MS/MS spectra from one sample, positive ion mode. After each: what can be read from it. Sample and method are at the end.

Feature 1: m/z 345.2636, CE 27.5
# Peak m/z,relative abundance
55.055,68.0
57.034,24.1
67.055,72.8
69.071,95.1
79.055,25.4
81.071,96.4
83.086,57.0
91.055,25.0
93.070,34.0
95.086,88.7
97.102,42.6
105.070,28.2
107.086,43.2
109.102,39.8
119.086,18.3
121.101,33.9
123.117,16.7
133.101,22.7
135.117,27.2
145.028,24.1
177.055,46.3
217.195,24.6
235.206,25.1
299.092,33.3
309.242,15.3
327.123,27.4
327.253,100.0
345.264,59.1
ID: Losses from the precursor: H2O to 327.253, 2 H2O to 309.242. A weak lead: MG 16:1;O, C19H36O5, [M+H]+.

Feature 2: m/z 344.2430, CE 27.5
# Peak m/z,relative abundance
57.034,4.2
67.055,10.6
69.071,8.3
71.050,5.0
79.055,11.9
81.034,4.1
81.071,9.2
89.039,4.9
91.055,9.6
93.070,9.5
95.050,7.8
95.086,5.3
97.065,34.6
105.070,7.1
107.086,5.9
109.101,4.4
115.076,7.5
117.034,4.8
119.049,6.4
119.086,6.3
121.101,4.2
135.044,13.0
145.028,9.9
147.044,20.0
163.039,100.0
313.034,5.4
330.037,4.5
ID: Small ions: 119.086 C9H11+, 115.076 C6H11O2+, 107.086 C8H11+, 105.070 C8H9+, 97.065 C6H9O+, 95.050 C6H7O+, 93.070 C7H9+, 91.055 C7H7+. No confident formula. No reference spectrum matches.

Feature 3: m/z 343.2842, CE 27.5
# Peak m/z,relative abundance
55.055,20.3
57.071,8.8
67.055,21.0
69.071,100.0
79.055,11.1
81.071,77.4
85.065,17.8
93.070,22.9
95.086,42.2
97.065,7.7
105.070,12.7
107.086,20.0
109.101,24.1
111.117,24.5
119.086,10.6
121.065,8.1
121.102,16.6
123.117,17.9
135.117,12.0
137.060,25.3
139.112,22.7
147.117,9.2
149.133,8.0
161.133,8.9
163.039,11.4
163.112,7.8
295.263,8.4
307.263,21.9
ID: Losses from the precursor: 2 H2O to 307.263. Fragments: 81.071 C6H9+, 69.071 C5H9+. Likely formula C20H38O4 ([M+H]+, ion C20H39O4+).

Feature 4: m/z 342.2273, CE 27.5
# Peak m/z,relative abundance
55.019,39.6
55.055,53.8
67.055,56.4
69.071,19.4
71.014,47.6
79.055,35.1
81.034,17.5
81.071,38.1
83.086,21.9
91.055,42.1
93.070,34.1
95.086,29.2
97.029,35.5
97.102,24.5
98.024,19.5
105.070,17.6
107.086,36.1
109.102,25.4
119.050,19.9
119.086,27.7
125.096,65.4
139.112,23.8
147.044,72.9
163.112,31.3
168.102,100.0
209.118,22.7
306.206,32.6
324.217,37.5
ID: Losses from the precursor: H2O to 324.217, 2 H2O to 306.206. Likely formula C18H31NO5 ([M+H]+, ion C18H32NO5+).

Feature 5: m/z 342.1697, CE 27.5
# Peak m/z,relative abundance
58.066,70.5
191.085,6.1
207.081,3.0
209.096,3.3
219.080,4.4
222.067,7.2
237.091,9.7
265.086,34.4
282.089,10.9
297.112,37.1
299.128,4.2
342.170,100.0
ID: Losses from the precursor: C2H7N to 297.112. Ion formula C20H24NO4+; adduct and structure open.
Chance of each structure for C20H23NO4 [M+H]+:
Magnoflorine, COc1cc2c3c(c1[O-])-c1c(ccc(OC)c1O)CC3[N+](C)(C)CC2, p=30%
other, p=70%

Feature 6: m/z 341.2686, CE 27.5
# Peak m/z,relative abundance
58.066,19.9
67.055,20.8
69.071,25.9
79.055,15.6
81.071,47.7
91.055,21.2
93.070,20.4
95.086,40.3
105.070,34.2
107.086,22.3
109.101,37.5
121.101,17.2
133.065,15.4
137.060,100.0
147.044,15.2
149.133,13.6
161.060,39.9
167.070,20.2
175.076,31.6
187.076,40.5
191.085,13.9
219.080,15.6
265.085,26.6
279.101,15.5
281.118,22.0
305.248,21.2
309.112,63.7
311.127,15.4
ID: Losses from the precursor: 2 H2O to 305.248. Likely formula C20H36O4 ([M+H]+, ion C20H37O4+).

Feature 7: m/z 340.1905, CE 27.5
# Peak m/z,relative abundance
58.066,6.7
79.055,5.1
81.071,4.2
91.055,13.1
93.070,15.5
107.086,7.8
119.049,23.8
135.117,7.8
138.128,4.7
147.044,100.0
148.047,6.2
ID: Small ions: 135.117 C10H15+, 107.086 C8H11+, 93.070 C7H9+, 91.055 C7H7+, 79.055 C6H7+. Formula candidates: C21H26NO3+, score 0.86. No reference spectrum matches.

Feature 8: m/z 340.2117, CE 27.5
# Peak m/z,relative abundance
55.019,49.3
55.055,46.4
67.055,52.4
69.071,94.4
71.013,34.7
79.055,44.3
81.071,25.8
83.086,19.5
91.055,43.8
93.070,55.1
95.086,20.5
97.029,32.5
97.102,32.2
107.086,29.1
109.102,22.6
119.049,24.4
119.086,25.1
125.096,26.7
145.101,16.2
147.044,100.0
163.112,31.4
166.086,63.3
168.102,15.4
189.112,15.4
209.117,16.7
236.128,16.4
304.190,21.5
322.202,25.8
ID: Losses from the precursor: H2O to 322.202. Likely formula C18H29NO5 ([M+H]+, ion C18H30NO5+).
Chance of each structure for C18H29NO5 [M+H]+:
O=C(O)CCCCCCCC(=O)C=CC=NCCCCCC(=O)O (in silico), p=5%
10-hydroxy-9-nitrooctadeca-9,12,15-trienoic acid, CCC=CCC=CCC(O)=C(CCCCCCCC(=O)O)[N+](=O)[O-], p=4%
9-nitro-13-oxooctadeca-9,11-dienoic acid, CCCCCC(=O)C=CC=C(CCCCCCCC(=O)O)[N+](=O)[O-], p=4%
COC(=O)CCCCCCCC(=O)CCC1N=C(C(C)C)C(=O)O1, p=3%
other, p=84%

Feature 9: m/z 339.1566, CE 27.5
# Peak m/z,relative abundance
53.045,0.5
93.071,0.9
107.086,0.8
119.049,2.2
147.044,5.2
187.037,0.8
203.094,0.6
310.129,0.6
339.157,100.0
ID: Small ions: 107.086 C8H11+, 93.071 C7H9+. Formula candidates: C19H24NaO4+, score 0.12. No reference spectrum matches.

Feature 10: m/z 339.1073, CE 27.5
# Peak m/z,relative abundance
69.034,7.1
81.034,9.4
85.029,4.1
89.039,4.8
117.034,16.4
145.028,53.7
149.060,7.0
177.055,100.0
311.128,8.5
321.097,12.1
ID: Losses from the precursor: H2O to 321.097, C6H10O5 to 177.055. Tentatively HY-N2723, COc1cc(C=CC(=O)OCC2OC(O)C(O)C(O)C2O)ccc1O or a related isomer (C16H20O9, [M+H-H2O]+).
Chance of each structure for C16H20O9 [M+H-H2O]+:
HY-N2723, COc1cc(C=CC(=O)OCC2OC(O)C(O)C(O)C2O)ccc1O, p=19%
Feruloyl Hexoside, COc1cc(C=CC(=O)OC2OC(CO)C(O)C(O)C2O)ccc1O, p=14%
other, p=67%

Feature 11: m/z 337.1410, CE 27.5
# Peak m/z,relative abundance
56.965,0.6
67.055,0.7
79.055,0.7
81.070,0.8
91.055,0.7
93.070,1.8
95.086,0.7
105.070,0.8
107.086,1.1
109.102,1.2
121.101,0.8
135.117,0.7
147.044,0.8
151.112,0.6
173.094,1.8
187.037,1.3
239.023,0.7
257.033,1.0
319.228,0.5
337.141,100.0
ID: Best ion formula, uncertain: C19H22NaO4+.

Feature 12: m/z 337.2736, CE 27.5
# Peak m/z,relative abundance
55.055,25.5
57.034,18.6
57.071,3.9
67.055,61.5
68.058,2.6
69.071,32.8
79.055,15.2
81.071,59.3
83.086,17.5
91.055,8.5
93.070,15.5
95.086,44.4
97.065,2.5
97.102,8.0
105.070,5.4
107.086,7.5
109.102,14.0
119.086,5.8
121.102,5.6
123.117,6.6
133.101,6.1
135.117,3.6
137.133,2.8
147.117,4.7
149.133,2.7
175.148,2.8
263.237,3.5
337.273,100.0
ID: Probably MG 18:2, C21H38O4, as [M+H-H2O]+.

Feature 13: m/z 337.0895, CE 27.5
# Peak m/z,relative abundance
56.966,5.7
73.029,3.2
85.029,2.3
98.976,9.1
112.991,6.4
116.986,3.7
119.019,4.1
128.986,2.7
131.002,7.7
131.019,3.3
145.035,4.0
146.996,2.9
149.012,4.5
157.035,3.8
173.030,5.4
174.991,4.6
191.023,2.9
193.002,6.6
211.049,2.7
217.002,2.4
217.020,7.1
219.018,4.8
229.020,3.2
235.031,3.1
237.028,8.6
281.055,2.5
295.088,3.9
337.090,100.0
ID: Small ions: 85.029 C4H5O2+. No confident formula. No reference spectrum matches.

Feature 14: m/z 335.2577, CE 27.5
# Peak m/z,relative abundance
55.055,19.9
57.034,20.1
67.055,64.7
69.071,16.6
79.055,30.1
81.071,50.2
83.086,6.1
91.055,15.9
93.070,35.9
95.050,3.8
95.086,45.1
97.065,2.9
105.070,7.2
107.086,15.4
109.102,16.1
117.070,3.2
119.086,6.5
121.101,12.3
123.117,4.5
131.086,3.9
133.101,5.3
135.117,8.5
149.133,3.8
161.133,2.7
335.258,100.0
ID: A weak lead: MG 18:3, C21H36O4, [M+H-H2O]+.

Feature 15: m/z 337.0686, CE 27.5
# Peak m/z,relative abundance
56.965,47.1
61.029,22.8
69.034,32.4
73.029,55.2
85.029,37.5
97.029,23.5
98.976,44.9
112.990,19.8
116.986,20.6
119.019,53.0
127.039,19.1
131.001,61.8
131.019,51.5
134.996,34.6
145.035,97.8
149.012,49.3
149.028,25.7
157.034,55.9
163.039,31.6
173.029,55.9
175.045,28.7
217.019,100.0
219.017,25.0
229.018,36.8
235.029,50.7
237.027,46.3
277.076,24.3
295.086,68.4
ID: Small ions: 127.039 C6H7O3+, 97.029 C5H5O2+, 85.029 C4H5O2+, 73.029 C3H5O2+, 69.034 C4H5O+. No confident formula. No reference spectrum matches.

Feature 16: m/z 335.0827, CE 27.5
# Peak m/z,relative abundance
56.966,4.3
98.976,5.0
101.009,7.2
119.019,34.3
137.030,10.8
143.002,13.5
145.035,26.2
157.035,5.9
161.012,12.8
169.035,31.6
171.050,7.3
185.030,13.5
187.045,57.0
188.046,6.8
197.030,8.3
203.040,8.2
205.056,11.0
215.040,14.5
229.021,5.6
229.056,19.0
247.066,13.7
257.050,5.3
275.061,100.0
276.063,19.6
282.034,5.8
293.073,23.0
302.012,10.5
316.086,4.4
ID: Losses from the precursor: C2H2O to 293.073, C2H4O2 to 275.061. No confident formula. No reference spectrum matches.

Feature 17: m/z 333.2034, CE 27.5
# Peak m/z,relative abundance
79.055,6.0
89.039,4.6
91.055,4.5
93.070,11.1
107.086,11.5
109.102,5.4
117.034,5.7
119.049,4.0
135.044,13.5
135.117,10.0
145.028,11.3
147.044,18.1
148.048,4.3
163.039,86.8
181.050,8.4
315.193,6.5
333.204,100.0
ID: Likely formula C18H30O4 ([M+Na]+, ion C18H30NaO4+).

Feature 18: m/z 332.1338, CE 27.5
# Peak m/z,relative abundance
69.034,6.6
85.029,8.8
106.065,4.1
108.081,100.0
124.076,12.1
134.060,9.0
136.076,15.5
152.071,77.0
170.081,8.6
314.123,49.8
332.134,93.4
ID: Losses from the precursor: H2O to 314.123, C6H12O6 to 152.071. Tentatively Pyridoxine + O-Hex, Cc1ncc(COC2OC(CO)C(O)C(O)C2O)c(CO)c1O or a related isomer (C14H21NO8, [M+H]+). Likely class: Pyridines and derivatives.
Chance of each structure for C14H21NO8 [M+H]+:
Pyridoxine + O-Hex, Cc1ncc(COC2OC(CO)C(O)C(O)C2O)c(CO)c1O, p=24%
Cc1ncc(COCC2OC(O)C(O)C(O)C2O)c(CO)c1O, p=6%
Cc1ncc(COC2(CO)OC(CO)C(O)C2O)c(CO)c1O, p=4%
other, p=66%

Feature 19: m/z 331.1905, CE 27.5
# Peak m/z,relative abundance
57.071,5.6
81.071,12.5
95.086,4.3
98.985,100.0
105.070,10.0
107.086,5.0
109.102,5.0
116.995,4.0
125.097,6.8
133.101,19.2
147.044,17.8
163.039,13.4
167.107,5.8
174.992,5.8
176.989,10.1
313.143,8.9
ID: Ion formula C20H27O4+; adduct and structure open. Much of the strong signal is not assigned to this ion.

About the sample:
Organism listed for the study: Michelia maudiae
MS platform: Q Exactive
Title: Reference metabolome of Michelia maudiae, several tissues, redundant spectra removed
